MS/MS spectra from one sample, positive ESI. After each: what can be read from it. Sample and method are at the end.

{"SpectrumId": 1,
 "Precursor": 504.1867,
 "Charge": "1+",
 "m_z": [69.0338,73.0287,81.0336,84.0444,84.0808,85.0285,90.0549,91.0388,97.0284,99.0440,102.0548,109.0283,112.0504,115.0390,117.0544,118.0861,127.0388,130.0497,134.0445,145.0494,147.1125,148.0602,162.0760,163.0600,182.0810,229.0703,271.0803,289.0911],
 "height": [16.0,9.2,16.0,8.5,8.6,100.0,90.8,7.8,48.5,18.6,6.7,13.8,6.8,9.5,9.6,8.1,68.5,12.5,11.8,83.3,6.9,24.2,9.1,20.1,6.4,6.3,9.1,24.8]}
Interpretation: Small ions: 147.1125 C6H15N2O2+, 130.0497 C5H8NO3+, 118.0861 C5H12NO2+, 117.0544 C5H9O3+, 115.0390 C5H7O3+, 102.0548 C4H8NO2+, 91.0388 C3H7O3+, 90.0549 C3H8NO2+, 85.0285 C4H5O2+, 84.0808 C5H10N+, 84.0444 C4H6NO+, 73.0287 C3H5O2+, 69.0338 C4H5O+. Formula candidates: C25H30NO10+ (100% of fragment height). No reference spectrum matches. Observed at 19 s.

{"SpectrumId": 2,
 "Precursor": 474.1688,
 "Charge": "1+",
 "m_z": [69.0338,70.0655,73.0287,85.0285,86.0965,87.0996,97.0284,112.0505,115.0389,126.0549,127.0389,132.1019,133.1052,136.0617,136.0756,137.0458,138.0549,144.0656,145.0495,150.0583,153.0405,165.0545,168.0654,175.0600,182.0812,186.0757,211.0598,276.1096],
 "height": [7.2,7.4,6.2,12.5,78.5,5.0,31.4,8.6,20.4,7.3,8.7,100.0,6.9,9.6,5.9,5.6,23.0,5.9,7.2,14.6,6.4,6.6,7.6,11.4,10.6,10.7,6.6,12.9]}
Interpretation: Small ions: 144.0656 C6H10NO3+, 115.0389 C5H7O3+, 86.0965 C5H12N+, 85.0285 C4H5O2+, 73.0287 C3H5O2+, 70.0655 C4H8N+, 69.0338 C4H5O+. Formula candidates: C23H28N3O6S+ (96% of fragment height). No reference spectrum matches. Observed at 22 s.

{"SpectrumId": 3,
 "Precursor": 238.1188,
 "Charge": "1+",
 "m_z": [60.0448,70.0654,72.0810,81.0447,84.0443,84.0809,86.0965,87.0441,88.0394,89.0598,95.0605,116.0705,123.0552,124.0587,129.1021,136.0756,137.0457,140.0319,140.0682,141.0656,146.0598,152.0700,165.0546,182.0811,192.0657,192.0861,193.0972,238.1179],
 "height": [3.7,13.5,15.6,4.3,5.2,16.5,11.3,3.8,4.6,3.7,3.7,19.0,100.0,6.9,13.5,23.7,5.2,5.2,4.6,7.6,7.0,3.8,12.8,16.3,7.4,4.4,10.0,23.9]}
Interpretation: Likely formula C11H15N3O3 ([M+H]+, ion C11H16N3O3+). Likely class: Carboxylic acids and derivatives. This scan alone may not settle the call. (p = 0.91). Observed at 29 s.
Peaks:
  238.1179 C11H16N3O3+ precursor
  193.0972 C10H13N2O2+ (loss of CH3NO)
  192.0657 C10H10NO3+ (loss of CH6N2)
  182.0811 C9H12NO3+ (loss of C2H4N2)
  165.0546 C9H9O3+ (loss of C2H7N3)
  146.0598 C9H8NO+ (loss of C2H8N2O2)
  141.0656 C6H9N2O2+ (loss of C5H7NO)
  136.0756 C8H10NO+
  129.1021 C6H13N2O+
  123.0552 C6H7N2O+
  116.0705 C5H10NO2+
  88.0394 C3H6NO2+
  86.0965 C5H12N+
  84.0809 C5H10N+
  84.0443 C4H6NO+
  81.0447 C4H5N2+
  72.0810 C4H10N+
  70.0654 C4H8N+
Candidates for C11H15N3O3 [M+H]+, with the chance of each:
  O=C(O)C1CCCN1C(=O)CCc1c[nH]cn1 (in silico), p=0.16
  2-[(2-aminoacetyl)amino]-3-(4-hydroxyphenyl)propanamide, NCC(=O)NC(Cc1ccc(O)cc1)C(N)=O, p=0.03
  something else, p=0.81

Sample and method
Sample origin: Mus musculus
Acquired on: Q Exactive
Study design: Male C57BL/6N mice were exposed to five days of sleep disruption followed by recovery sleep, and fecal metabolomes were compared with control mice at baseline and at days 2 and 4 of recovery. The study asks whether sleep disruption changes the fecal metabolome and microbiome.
Material: feces
Method: C18 UHPLC, Q Exactive, positive mode
Strain: C57BL/6N
Data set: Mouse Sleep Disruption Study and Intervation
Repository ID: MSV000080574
